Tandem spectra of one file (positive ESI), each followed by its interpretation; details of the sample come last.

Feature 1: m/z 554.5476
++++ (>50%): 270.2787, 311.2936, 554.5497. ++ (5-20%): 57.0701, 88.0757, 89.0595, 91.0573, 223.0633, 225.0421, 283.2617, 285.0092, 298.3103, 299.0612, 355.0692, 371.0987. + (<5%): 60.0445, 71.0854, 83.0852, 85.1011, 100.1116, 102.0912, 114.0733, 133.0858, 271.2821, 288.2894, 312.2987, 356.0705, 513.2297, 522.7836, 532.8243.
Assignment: By mass alone: 133.0858 C6H13O3+, 102.0912 C5H12NO+, 89.0595 C4H9O2+, 88.0757 C4H10NO+, 85.1011 C6H13+, 71.0854 C5H11+, 60.0445 C2H6NO+, 57.0701 C4H9+. Possible markers: 89.0595 (polyethylene glycol unit). Observed at 8.4 min.

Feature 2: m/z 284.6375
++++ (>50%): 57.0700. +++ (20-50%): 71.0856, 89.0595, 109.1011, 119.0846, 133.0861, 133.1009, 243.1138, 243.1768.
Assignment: By mass alone: 71.0856 C5H11+, 57.0700 C4H9+. Observed at 7.7 min.

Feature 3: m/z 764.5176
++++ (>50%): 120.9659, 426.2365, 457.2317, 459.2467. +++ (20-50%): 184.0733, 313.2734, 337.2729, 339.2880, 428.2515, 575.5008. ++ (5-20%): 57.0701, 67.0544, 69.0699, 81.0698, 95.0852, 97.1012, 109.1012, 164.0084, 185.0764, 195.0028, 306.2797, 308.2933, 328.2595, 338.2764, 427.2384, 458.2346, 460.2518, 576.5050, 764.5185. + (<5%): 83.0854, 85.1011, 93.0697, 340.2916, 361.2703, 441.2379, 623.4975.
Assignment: Ion formula probably C41H76NNaO8P+. (p = 0.78). Observed at 7.6 min.
Possible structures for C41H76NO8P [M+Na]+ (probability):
LNAPE 18:1/N-18:2, CCCCCC=CCC=CCCCCCCCC(=O)NCCOP(=O)(O)OCC(O)COC(=O)CCCCCCCC=CCCCCCCCC, p=30%
other, p=70%
Peak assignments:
57.0701 = C4H9+
67.0544 = C5H7+
69.0699 = C5H9+
81.0698 = C6H9+
95.0852 = C7H11+
97.1012 = C7H13+
109.1012 = C8H13+
164.0084 = C2H8NNaO4P+
195.0028 = C3H9NaO6P+
306.2797 = C20H36NO+
308.2933 = C20H38NO+
313.2734 = C19H37O3+
328.2595 = C20H35NNaO+
337.2729 = C21H37O3+
339.2880 = C21H39O3+
426.2365 = C20H38NNaO5P+
428.2515 = C20H40NNaO5P+
457.2317 = C21H39NaO7P+
459.2467 = C21H41NaO7P+
623.4975 = C39H68NaO4+
764.5185 = precursor

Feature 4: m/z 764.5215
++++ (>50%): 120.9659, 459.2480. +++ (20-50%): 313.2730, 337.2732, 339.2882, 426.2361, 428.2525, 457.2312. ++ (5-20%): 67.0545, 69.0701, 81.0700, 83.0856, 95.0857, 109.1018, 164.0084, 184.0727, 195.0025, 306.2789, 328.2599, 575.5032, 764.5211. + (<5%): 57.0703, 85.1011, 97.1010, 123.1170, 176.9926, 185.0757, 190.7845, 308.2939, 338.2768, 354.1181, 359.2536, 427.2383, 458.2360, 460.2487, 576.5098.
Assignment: Ion formula probably C41H76NNaO8P+. A better scan would help confirm this. (p = 0.74). Observed at 7.2 min.
Possible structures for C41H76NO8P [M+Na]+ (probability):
LNAPE 18:1/N-18:2, CCCCCC=CCC=CCCCCCCCC(=O)NCCOP(=O)(O)OCC(O)COC(=O)CCCCCCCC=CCCCCCCCC, p=30%
other, p=70%
Peak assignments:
67.0545 = C5H7+
69.0701 = C5H9+
81.0700 = C6H9+
83.0856 = C6H11+
95.0857 = C7H11+
109.1018 = C8H13+
123.1170 = C9H15+
164.0084 = C2H8NNaO4P+
176.9926 = C3H7NaO5P+
195.0025 = C3H9NaO6P+
306.2789 = C20H36NO+
308.2939 = C20H38NO+
313.2730 = C19H37O3+
328.2599 = C20H35NNaO+
337.2732 = C21H37O3+
339.2882 = C21H39O3+
426.2361 = C20H38NNaO5P+
428.2525 = C20H40NNaO5P+
457.2312 = C21H39NaO7P+
459.2480 = C21H41NaO7P+
575.5032 = C37H67O4+
764.5211 = precursor

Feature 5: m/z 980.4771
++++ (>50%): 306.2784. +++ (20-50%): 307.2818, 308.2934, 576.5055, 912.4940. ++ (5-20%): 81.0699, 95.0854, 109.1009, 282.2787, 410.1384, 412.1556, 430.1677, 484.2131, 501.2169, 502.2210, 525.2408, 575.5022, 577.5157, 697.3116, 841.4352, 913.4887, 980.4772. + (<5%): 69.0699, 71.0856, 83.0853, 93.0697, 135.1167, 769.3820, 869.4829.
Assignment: By mass alone: 109.1009 C8H13+, 95.0854 C7H11+, 81.0699 C6H9+. Observed at 7.8 min.

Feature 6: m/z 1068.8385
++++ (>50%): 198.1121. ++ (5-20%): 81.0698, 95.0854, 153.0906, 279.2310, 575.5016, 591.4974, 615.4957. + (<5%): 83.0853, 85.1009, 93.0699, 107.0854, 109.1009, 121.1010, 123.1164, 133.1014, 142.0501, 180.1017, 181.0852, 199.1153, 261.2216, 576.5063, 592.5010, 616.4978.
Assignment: By mass alone: 95.0854 C7H11+, 81.0698 C6H9+. Observed at 9.7 min.

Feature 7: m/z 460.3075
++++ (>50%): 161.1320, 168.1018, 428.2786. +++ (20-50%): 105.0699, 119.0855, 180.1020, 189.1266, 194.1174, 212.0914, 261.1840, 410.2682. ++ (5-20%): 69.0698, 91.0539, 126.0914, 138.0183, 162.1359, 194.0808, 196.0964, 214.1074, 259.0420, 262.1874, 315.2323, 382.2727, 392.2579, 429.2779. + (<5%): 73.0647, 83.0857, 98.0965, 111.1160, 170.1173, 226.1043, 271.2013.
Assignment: C27H42NO5+; most likely C27H41NO5 as [M+H]+. No structure assigned. (p = 0.88). Observed at 7.9 min.
Peak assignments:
69.0698 = C5H9+
73.0647 = C4H9O+
83.0857 = C6H11+
91.0539 = C7H7+
98.0965 = C6H12N+
105.0699 = C8H9+
119.0855 = C9H11+
126.0914 = C7H12NO+
138.0183 = C6H4NO3+
161.1320 = C12H17+
168.1018 = C9H14NO2+
180.1020 = C10H14NO2+
189.1266 = C13H17O+
194.0808 = C10H12NO3+
194.1174 = C11H16NO2+
196.0964 = C10H14NO3+
212.0914 = C10H14NO4+
214.1074 = C10H16NO4+
261.1840 = C17H25O2+
315.2323 = C21H31O2+
382.2727 = C25H36NO2+
392.2579 = C26H34NO2+
410.2682 = C26H36NO3+
428.2786 = C26H38NO4+

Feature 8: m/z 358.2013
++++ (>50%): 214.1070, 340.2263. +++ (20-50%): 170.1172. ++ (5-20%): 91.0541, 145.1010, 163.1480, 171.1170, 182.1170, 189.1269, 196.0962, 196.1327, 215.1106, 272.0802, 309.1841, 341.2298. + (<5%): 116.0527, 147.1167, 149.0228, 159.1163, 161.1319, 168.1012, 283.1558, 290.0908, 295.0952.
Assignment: By mass alone: 171.1170 C13H15+, 170.1172 C9H16NO2+, 163.1480 C12H19+, 145.1010 C11H13+, 91.0541 C7H7+. Observed at 6.9 min.

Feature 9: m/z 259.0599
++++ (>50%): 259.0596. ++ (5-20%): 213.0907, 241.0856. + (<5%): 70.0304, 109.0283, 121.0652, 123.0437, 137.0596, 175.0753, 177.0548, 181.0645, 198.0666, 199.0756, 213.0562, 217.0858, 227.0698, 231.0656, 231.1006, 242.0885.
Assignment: Ion formula probably C14H11O5+. Observed at 8.3 min.

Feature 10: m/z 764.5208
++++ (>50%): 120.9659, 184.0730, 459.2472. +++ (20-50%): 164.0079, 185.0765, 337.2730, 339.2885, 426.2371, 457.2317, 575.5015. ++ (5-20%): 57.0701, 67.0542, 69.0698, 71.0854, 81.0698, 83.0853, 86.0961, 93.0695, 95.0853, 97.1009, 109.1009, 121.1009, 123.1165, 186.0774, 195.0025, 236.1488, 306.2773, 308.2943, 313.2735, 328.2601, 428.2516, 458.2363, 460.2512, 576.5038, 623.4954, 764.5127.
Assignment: Ion formula probably C41H76NNaO8P+. This ion alone may not settle the call. (p = 0.84). Observed at 9.5 min.
Peak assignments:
57.0701 = C4H9+
67.0542 = C5H7+
69.0698 = C5H9+
71.0854 = C5H11+
81.0698 = C6H9+
83.0853 = C6H11+
86.0961 = C5H12N+
93.0695 = C7H9+
95.0853 = C7H11+
97.1009 = C7H13+
109.1009 = C8H13+
121.1009 = C9H13+
123.1165 = C9H15+
164.0079 = C2H8NNaO4P+
195.0025 = C3H9NaO6P+
236.1488 = C10H22NO5+
306.2773 = C18H37NNaO+
308.2943 = C20H38NO+
313.2735 = C19H37O3+
328.2601 = C20H35NNaO+
337.2730 = C21H37O3+
339.2885 = C21H39O3+
426.2371 = C20H38NNaO5P+
428.2516 = C20H40NNaO5P+
457.2317 = C21H39NaO7P+
459.2472 = C21H41NaO7P+
764.5127 = precursor

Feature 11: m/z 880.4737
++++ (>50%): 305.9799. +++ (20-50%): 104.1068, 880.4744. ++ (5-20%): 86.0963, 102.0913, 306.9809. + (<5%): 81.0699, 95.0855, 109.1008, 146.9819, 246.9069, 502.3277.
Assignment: By mass alone: 104.1068 C5H14NO+, 102.0913 C5H12NO+, 86.0963 C5H12N+. Possible markers: 104.1068 (choline). Observed at 8.3 min.

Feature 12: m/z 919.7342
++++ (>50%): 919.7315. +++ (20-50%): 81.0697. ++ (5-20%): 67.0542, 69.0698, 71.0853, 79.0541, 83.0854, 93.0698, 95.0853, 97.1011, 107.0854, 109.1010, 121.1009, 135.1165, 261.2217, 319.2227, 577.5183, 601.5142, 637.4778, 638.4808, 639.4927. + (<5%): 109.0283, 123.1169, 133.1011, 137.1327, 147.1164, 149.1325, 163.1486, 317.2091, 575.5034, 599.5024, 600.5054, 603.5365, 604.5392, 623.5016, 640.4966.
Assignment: C57H100NaO7+; most likely C57H100O7 as [M+Na]+. No structure assigned. (p = 0.76). Observed at 9.6 min.
Peak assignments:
67.0542 = C5H7+
69.0698 = C5H9+
71.0853 = C5H11+
79.0541 = C6H7+
81.0697 = C6H9+
83.0854 = C6H11+
93.0698 = C7H9+
95.0853 = C7H11+
97.1011 = C7H13+
107.0854 = C8H11+
109.0283 = C6H5O2+
109.1010 = C8H13+
121.1009 = C9H13+
123.1169 = C9H15+
133.1011 = C10H13+
135.1165 = C10H15+
137.1327 = C10H17+
147.1164 = C11H15+
149.1325 = C11H17+
163.1486 = C12H19+
261.2217 = C18H29O+
317.2091 = C18H30NaO3+
319.2227 = C18H32NaO3+
575.5034 = C37H67O4+
577.5183 = C37H69O4+
599.5024 = C39H67O4+
601.5142 = C37H70NaO4+
637.4778 = C39H66NaO5+
639.4927 = C39H68NaO5+
919.7315 = precursor

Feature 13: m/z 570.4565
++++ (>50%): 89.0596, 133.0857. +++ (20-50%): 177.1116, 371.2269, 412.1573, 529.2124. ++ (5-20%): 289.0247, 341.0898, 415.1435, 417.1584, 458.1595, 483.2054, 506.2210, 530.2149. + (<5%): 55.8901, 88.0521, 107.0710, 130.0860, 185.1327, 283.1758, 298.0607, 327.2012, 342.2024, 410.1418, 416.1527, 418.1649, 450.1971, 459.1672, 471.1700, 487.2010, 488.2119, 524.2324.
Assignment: Ion formula probably C29H64NO9+. (p = 0.58). Observed at 7.6 min.
Peak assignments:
89.0596 = C4H9O2+
133.0857 = C6H13O3+
177.1116 = C8H17O4+
371.2269 = C16H35O9+

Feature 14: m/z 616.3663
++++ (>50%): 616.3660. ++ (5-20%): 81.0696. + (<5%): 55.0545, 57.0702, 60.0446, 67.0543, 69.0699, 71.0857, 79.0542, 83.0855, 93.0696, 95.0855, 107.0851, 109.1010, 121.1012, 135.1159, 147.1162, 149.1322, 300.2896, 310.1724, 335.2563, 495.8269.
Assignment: C30H51N5NaO7+; most likely C30H51N5O7 as [M+Na]+. No structure assigned. This ion alone may not settle the call. (p = 0.89). Observed at 9.4 min.
Peak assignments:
55.0545 = C4H7+
57.0702 = C4H9+
60.0446 = C2H6NO+
67.0543 = C5H7+
69.0699 = C5H9+
71.0857 = C5H11+
79.0542 = C6H7+
81.0696 = C6H9+
83.0855 = C6H11+
93.0696 = C7H9+
95.0855 = C7H11+
107.0851 = C8H11+
109.1010 = C8H13+
121.1012 = C9H13+
135.1159 = C10H15+
147.1162 = C11H15+
149.1322 = C11H17+
300.2896 = C18H38NO2+
616.3660 = precursor

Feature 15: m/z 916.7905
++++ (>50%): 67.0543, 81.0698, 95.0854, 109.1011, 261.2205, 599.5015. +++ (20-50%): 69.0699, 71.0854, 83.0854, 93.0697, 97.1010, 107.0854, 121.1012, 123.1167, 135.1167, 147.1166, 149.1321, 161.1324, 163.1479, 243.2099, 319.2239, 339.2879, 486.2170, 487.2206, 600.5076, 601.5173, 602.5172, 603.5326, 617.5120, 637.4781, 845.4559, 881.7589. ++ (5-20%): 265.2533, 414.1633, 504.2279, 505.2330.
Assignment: Ion formula probably C57H106NO7+. Observed at 9.7 min.
Peak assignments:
67.0543 = C5H7+
69.0699 = C5H9+
71.0854 = C5H11+
81.0698 = C6H9+
83.0854 = C6H11+
93.0697 = C7H9+
95.0854 = C7H11+
97.1010 = C7H13+
107.0854 = C8H11+
109.1011 = C8H13+
121.1012 = C9H13+
123.1167 = C9H15+
135.1167 = C10H15+
147.1166 = C11H15+
149.1321 = C11H17+
161.1324 = C12H17+
163.1479 = C12H19+
243.2099 = C18H27+
261.2205 = C18H29O+
339.2879 = C21H39O3+
599.5015 = C39H67O4+
601.5173 = C39H69O4+
603.5326 = C39H71O4+
617.5120 = C39H69O5+
881.7589 = C57H101O6+

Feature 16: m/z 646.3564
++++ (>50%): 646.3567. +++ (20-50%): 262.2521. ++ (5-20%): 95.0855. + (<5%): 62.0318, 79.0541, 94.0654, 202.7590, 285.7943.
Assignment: Ion formula probably C31H53KN5O7+. This ion alone may not settle the call. (p = 0.58). Observed at 9.5 min.
Peak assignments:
79.0541 = C6H7+
94.0654 = C6H8N+
95.0855 = C7H11+
262.2521 = C18H32N+
646.3567 = precursor

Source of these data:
Acquired on: Q Exactive
Run type: blank
Method: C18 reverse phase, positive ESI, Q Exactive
Study: Chemical and Genetic Fungal Diversity
